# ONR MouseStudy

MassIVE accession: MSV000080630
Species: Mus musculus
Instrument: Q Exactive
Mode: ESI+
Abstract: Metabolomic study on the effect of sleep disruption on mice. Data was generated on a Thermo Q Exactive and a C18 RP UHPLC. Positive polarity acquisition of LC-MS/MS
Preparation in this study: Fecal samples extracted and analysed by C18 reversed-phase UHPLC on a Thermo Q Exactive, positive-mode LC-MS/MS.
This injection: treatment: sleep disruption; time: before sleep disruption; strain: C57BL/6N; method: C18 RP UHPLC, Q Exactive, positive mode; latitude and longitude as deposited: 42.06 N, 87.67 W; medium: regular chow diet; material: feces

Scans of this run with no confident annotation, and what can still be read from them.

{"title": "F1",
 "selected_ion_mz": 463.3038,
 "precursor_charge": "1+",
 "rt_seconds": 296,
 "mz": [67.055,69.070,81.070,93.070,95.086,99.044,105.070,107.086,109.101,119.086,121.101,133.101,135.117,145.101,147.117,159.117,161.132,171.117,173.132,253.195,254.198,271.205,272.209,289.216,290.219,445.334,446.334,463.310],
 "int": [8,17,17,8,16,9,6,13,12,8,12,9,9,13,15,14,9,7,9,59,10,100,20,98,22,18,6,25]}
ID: C27H43O6+; most likely C27H42O6 as [M+H]+. No structure assigned. A better scan would help confirm this. Confidence 0.86.
Peak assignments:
- 463.310 = C27H43O6+ precursor
- 289.216 = C19H29O2+
- 271.205 = C19H27O+
- 253.195 = C19H25+
- 173.132 = C13H17+
- 171.117 = C13H15+
- 161.132 = C12H17+
- 159.117 = C12H15+
- 147.117 = C11H15+
- 145.101 = C11H13+
- 135.117 = C10H15+
- 119.086 = C9H11+
- 109.101 = C8H13+
- 107.086 = C8H11+
- 105.070 = C8H9+
- 99.044 = C5H7O2+
- 95.086 = C7H11+
- 93.070 = C7H9+
- 81.070 = C6H9+
- 69.070 = C5H9+
- 67.055 = C5H7+

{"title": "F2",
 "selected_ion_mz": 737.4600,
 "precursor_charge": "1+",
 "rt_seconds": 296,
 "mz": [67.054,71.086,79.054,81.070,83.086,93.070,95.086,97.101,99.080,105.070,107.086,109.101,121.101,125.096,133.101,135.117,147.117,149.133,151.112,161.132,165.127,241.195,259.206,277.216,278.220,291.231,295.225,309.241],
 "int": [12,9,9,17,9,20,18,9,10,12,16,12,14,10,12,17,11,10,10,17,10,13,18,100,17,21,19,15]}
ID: Low-mass fragments fit 161.132 C12H17+, 149.133 C11H17+, 147.117 C11H15+, 135.117 C10H15+, 109.101 C8H13+, 107.086 C8H11+, 105.070 C8H9+, 97.101 C7H13+, 95.086 C7H11+, 93.070 C7H9+, 83.086 C6H11+, 81.070 C6H9+, 79.054 C6H7+, 71.086 C5H11+, 67.054 C5H7+. Candidate ion formulas, none certain: C44H65O9+, score 0.13.

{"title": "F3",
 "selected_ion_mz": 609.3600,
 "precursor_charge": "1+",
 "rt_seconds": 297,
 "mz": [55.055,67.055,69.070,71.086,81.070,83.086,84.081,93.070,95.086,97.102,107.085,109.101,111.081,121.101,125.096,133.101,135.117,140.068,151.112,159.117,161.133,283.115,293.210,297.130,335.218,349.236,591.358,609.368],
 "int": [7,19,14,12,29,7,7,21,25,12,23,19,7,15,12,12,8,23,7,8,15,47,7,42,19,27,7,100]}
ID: Low-mass fragments fit 161.133 C12H17+, 159.117 C12H15+, 151.112 C10H15O+, 135.117 C10H15+, 109.101 C8H13+, 107.085 C8H11+, 97.102 C7H13+, 95.086 C7H11+, 93.070 C7H9+, 84.081 C5H10N+, 83.086 C6H11+, 81.070 C6H9+, 71.086 C5H11+, 69.070 C5H9+, 67.055 C5H7+, 55.055 C4H7+.
